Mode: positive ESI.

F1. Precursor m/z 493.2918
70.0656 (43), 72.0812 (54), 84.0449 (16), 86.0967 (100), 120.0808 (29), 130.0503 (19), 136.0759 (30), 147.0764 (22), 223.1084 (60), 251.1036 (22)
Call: Candidate ion formulas, none certain: C26H41N2O7+ (score 0.64, explains 97%). Under C26H41N2O7+: fragment formulas: 251.1036 C12H15N2O4+, 223.1084 C11H15N2O3+, 147.0764 C5H11N2O3+, 136.0759 C8H10NO+, 130.0503 C5H8NO3+, 120.0808 C8H10N+, 86.0967 C5H12N+, 84.0449 C4H6NO+, 72.0812 C4H10N+, 70.0656 C4H8N+. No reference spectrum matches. tR 222 s.

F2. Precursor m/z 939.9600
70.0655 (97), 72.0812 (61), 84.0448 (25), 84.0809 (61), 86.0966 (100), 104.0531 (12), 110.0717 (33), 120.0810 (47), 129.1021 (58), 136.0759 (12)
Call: Low-mass fragments fit 136.0759 C8H10NO+, 120.0810 C8H10N+, 86.0966 C5H12N+, 84.0809 C5H10N+, 84.0448 C4H6NO+, 72.0812 C4H10N+, 70.0655 C4H8N+. Possible markers: 120.0810 (phenylalanine immonium), 86.0966 (leucine or isoleucine immonium), 84.0809 (lysine or pipecolate immonium). Formula: undetermined. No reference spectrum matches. tR 237 s.

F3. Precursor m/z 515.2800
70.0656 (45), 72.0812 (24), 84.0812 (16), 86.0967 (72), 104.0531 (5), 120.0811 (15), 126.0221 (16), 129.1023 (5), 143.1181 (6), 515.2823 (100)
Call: Low-mass fragments fit 143.1181 C7H15N2O+, 120.0811 C8H10N+, 86.0967 C5H12N+, 84.0812 C5H10N+, 72.0812 C4H10N+, 70.0656 C4H8N+. Possible markers: 120.0811 (phenylalanine immonium), 86.0967 (leucine or isoleucine immonium), 84.0812 (lysine or pipecolate immonium). Formula: undetermined. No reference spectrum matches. tR 240 s.

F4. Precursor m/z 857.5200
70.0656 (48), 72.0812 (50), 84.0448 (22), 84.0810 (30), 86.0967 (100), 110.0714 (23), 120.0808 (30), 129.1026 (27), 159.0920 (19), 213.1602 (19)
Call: Low-mass fragments fit 159.0920 C10H11N2+, 129.1026 C6H13N2O+, 120.0808 C8H10N+, 110.0714 C5H8N3+, 86.0967 C5H12N+, 84.0810 C5H10N+, 84.0448 C4H6NO+, 72.0812 C4H10N+, 70.0656 C4H8N+. Possible markers: 159.0920 (tryptophan immonium), 120.0808 (phenylalanine immonium), 110.0714 (histidine immonium). Formula: undetermined. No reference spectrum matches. tR 241 s.

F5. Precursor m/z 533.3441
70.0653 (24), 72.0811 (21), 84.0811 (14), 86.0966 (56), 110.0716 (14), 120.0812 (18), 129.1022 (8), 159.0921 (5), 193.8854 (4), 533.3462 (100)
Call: Low-mass fragments fit 159.0921 C10H11N2+, 120.0812 C8H10N+, 110.0716 C5H8N3+, 86.0966 C5H12N+, 84.0811 C5H10N+, 72.0811 C4H10N+, 70.0653 C4H8N+. Possible markers: 120.0812 (phenylalanine immonium), 110.0716 (histidine immonium), 86.0966 (leucine or isoleucine immonium). Formula: undetermined. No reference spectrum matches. tR 244 s.

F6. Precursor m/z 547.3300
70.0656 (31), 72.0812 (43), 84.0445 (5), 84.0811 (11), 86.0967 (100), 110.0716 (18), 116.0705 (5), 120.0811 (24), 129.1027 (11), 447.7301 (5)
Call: Low-mass fragments fit 129.1027 C6H13N2O+, 120.0811 C8H10N+, 116.0705 C5H10NO2+, 110.0716 C5H8N3+, 86.0967 C5H12N+, 84.0811 C5H10N+, 84.0445 C4H6NO+, 72.0812 C4H10N+, 70.0656 C4H8N+. Possible markers: 120.0811 (phenylalanine immonium), 110.0716 (histidine immonium), 86.0967 (leucine or isoleucine immonium). Formula: undetermined. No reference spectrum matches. tR 248 s.

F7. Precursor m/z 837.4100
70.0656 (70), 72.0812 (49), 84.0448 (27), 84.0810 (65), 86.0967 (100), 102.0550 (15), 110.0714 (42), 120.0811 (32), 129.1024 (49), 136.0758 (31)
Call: Low-mass fragments fit 136.0758 C8H10NO+, 129.1024 C6H13N2O+, 120.0811 C8H10N+, 110.0714 C5H8N3+, 102.0550 C4H8NO2+, 86.0967 C5H12N+, 84.0810 C5H10N+, 84.0448 C4H6NO+, 72.0812 C4H10N+, 70.0656 C4H8N+. Possible markers: 136.0758 (tyrosine immonium), 120.0811 (phenylalanine immonium), 110.0714 (histidine immonium). Formula: undetermined. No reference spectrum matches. tR 249 s.

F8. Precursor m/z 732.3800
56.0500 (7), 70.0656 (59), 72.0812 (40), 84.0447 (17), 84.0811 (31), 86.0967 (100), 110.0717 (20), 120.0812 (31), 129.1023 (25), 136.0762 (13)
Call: Low-mass fragments fit 136.0762 C8H10NO+, 129.1023 C6H13N2O+, 120.0812 C8H10N+, 110.0717 C5H8N3+, 86.0967 C5H12N+, 84.0811 C5H10N+, 84.0447 C4H6NO+, 72.0812 C4H10N+, 70.0656 C4H8N+, 56.0500 C3H6N+. Possible markers: 120.0812 (phenylalanine immonium), 110.0717 (histidine immonium), 86.0967 (leucine or isoleucine immonium). Formula: undetermined. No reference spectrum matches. tR 254 s.

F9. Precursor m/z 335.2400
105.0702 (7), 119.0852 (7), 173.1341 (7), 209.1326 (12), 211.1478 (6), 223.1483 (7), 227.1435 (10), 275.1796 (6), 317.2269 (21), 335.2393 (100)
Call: Low-mass fragments fit 119.0852 C9H11+, 105.0702 C8H9+. Formula: undetermined. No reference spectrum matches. tR 256 s.

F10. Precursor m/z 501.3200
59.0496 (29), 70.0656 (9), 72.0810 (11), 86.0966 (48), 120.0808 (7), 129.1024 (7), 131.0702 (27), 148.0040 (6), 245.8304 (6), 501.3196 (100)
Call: Low-mass fragments fit 129.1024 C6H13N2O+, 120.0808 C8H10N+, 86.0966 C5H12N+, 72.0810 C4H10N+, 70.0656 C4H8N+, 59.0496 C3H7O+. Possible markers: 86.0966 (leucine or isoleucine immonium), 70.0656 (proline immonium). Formula: undetermined. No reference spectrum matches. tR 261 s.

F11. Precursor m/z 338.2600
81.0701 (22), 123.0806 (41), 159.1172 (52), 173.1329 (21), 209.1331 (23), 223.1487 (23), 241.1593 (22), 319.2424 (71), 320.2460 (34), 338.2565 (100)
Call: Low-mass fragments fit 173.1329 C13H17+, 159.1172 C12H15+, 123.0806 C8H11O+, 81.0701 C6H9+. Formula: undetermined. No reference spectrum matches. tR 273 s.

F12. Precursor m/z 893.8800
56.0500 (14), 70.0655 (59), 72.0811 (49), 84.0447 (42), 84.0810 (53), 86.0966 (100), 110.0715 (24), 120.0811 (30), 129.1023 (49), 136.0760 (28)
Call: Low-mass fragments fit 136.0760 C8H10NO+, 120.0811 C8H10N+, 110.0715 C5H8N3+, 86.0966 C5H12N+, 84.0810 C5H10N+, 84.0447 C4H6NO+, 72.0811 C4H10N+, 70.0655 C4H8N+, 56.0500 C3H6N+. Possible markers: 136.0760 (tyrosine immonium), 120.0811 (phenylalanine immonium), 110.0715 (histidine immonium). Formula: undetermined. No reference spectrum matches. tR 286 s.

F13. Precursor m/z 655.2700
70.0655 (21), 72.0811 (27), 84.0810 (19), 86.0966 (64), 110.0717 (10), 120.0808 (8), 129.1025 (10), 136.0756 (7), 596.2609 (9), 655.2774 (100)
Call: Low-mass fragments fit 129.1025 C6H13N2O+, 120.0808 C8H10N+, 110.0717 C5H8N3+, 86.0966 C5H12N+, 84.0810 C5H10N+, 72.0811 C4H10N+, 70.0655 C4H8N+. Possible markers: 110.0717 (histidine immonium), 86.0966 (leucine or isoleucine immonium), 84.0810 (lysine or pipecolate immonium). Formula: undetermined. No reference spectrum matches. tR 287 s.

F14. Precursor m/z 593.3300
86.0966 (3), 124.0760 (11, C7H10NO+), 180.1022 (100, C10H14NO2+), 181.1063 (5), 303.1706 (43, C17H23N2O3+), 304.1746 (4), 343.1671 (8, C19H23N2O4+), 344.1733 (9), 468.2501 (5, C26H34N3O5+)
Call: Likely Urobilinogen, CCC1=C(C)C(Cc2[nH]c(Cc3[nH]c(CC4NC(=O)C(C)=C4CC)c(C)c3CCC(=O)O)c(CCC(=O)O)c2C)NC1=O (C33H44N4O6, [M+H]+). Estimated probability 0.70. tR 298 s.
Candidates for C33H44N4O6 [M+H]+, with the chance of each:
- Urobilinogen, CCC1=C(C)C(Cc2[nH]c(Cc3[nH]c(CC4NC(=O)C(C)=C4CC)c(C)c3CCC(=O)O)c(CCC(=O)O)c2C)NC1=O 0.70
- CCC1=C(C)C(Cc2[nH]c(Cc3[nH]c(CC4NC(=O)C(CC)=C4C)c(C)c3CCC(=O)O)c(CCC(=O)O)c2C)NC1=O 0.06
- not listed 0.24

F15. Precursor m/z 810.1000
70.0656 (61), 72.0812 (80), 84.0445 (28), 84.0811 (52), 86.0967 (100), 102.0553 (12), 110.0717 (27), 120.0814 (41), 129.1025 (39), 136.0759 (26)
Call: Low-mass fragments fit 136.0759 C8H10NO+, 129.1025 C6H13N2O+, 120.0814 C8H10N+, 110.0717 C5H8N3+, 102.0553 C4H8NO2+, 86.0967 C5H12N+, 84.0811 C5H10N+, 84.0445 C4H6NO+, 72.0812 C4H10N+, 70.0656 C4H8N+. Possible markers: 136.0759 (tyrosine immonium), 120.0814 (phenylalanine immonium), 110.0717 (histidine immonium). Formula: undetermined. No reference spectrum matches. tR 311 s.

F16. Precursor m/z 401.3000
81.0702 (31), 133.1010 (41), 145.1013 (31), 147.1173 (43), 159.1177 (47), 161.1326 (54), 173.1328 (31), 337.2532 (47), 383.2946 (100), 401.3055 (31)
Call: Low-mass fragments fit 173.1328 C13H17+, 161.1326 C12H17+, 159.1177 C12H15+, 147.1173 C11H15+, 145.1013 C11H13+, 133.1010 C10H13+, 81.0702 C6H9+. Formula: undetermined. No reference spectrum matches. tR 329 s.

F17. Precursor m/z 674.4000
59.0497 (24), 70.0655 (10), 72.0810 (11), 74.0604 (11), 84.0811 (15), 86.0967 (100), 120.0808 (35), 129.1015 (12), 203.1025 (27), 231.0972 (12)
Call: Low-mass fragments fit 120.0808 C8H10N+, 86.0967 C5H12N+, 84.0811 C5H10N+, 74.0604 C3H8NO+, 72.0810 C4H10N+, 70.0655 C4H8N+, 59.0497 C3H7O+. Possible markers: 120.0808 (phenylalanine immonium), 86.0967 (leucine or isoleucine immonium), 84.0811 (lysine or pipecolate immonium). Formula: undetermined. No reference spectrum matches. tR 334 s.

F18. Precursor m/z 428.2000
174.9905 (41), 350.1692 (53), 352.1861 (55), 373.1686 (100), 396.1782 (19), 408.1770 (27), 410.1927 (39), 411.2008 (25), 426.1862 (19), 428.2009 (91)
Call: Formula: undetermined. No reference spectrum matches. tR 342 s.

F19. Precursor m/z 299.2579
57.0704 (31, C4H9+), 69.0703 (18, C5H9+), 71.0859 (18, C5H11+), 81.0703 (16, C6H9+), 83.0859 (11, C6H11+), 85.1015 (16, C6H13+), 95.0858 (21, C7H11+), 109.1014 (12, C8H13+), 282.2794 (26), 299.2586 (100, precursor)
Call: A weak lead: MG 15:0, C18H36O4, [M+H-H2O]+. Estimated probability 0.51. tR 344 s.

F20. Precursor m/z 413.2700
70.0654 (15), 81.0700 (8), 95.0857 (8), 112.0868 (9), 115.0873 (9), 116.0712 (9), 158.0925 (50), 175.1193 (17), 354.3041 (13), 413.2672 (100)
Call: Low-mass fragments fit 158.0925 C6H12N3O2+, 116.0712 C5H10NO2+, 115.0873 C5H11N2O+, 112.0868 C5H10N3+, 95.0857 C7H11+, 81.0700 C6H9+, 70.0654 C4H8N+. Possible markers: 70.0654 (proline immonium). Formula: undetermined. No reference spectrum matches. tR 355 s.

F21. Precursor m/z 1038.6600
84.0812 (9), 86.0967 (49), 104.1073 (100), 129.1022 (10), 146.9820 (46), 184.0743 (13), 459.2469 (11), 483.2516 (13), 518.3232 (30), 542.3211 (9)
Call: Low-mass fragments fit 104.1073 C5H14NO+, 86.0967 C5H12N+, 84.0812 C5H10N+. Possible markers: 104.1073 (choline). Formula: undetermined. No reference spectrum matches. tR 364 s.

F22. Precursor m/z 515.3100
57.0705 (6, C4H9+), 72.0814 (4, C4H10N+), 86.0966 (41, C5H12N+), 104.1072 (100, C5H14NO+), 125.0004 (10, C2H6O4P+), 146.9821 (4), 181.0268 (5, C5H10O5P+), 198.9696 (4), 240.0996 (26, C8H19NO5P+), 313.2739 (15, C19H37O3+)
Call: Best ion formula, uncertain: C22H48N2O9P+. Another ion of the same compound would help confirm this. Estimated probability 0.79. tR 364 s.

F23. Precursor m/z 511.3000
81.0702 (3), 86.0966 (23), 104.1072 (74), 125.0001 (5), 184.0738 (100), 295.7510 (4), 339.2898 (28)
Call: Low-mass fragments fit 104.1072 C5H14NO+, 86.0966 C5H12N+. Possible markers: 104.1072 (choline). Formula: undetermined. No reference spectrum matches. tR 403 s.

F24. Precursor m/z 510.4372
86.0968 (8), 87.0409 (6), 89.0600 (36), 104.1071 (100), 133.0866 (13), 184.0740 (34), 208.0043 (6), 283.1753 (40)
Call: Low-mass fragments fit 133.0866 C6H13O3+, 104.1071 C5H14NO+, 89.0600 C4H9O2+, 86.0968 C5H12N+. Possible markers: 104.1071 (choline), 89.0600 (polyethylene glycol unit). Formula: undetermined. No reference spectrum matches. tR 438 s.

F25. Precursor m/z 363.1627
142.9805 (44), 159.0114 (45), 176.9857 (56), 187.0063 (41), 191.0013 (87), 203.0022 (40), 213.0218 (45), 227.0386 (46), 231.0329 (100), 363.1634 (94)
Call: Candidate ion formulas, none certain: C20H25ClFN2O+ (score 0.22, explains 82%). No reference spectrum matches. tR 462 s.

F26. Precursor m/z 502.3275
64.9779 (5), 86.0967 (26, C5H12N+), 104.1071 (100, C5H14NO+), 105.1109 (6), 146.9820 (6, C2H5NaO4P+), 223.9814 (7), 341.1237 (6), 399.1191 (6), 436.2704 (6), 443.2552 (74, C21H41NaO6P+)
Call: Ion C24H50NNaO6P+, likely [M+Na]+ of C24H50NO6P; structure open. Estimated probability 0.98. tR 467 s.

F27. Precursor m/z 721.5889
86.0967 (12, C5H12N+), 184.0737 (100, C5H15NO4P+), 185.0764 (11)
Call: Ion C39H82N2O7P+, likely [M+H]+ of C39H81N2O7P; structure open. Estimated probability 0.73. tR 486 s.

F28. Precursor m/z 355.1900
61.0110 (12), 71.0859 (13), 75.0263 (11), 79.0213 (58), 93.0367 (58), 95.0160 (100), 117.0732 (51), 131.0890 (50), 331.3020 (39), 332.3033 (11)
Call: Low-mass fragments fit 71.0859 C5H11+. Candidate ion formulas, none certain: C14H31N2O6S+ (score 0.30, explains 80%). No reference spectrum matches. tR 493 s.

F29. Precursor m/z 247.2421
81.0702 (29, C6H9+), 93.0702 (32, C7H9+), 95.0857 (36, C7H11+), 107.0857 (31, C8H11+), 121.1014 (50, C9H13+), 124.0872 (61), 135.1170 (45, C10H15+), 149.1329 (33, C11H17+), 163.1484 (28, C12H19+), 247.2426 (100, precursor)
Call: Ion formula C18H31+; adduct and structure open. Estimated probability 1.00. tR 494 s.

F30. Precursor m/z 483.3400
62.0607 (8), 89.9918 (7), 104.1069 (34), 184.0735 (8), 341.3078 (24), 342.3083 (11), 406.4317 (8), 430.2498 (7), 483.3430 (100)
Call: Low-mass fragments fit 104.1069 C5H14NO+, 62.0607 C2H8NO+. Possible markers: 104.1069 (choline). Formula: undetermined. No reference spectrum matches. tR 497 s.

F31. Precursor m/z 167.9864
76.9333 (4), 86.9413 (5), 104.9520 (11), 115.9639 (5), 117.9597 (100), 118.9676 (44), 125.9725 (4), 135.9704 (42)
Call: Reads as inorganic or metal-containing ion. Estimated probability 0.80. tR 543 s.

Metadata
Source: Mus musculus
Acquired on: Q Exactive
Study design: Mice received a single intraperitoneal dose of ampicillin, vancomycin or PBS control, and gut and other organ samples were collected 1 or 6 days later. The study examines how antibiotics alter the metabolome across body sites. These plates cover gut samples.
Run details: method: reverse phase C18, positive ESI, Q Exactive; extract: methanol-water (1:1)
Title: ABX 3D Mouse Plates 1-16
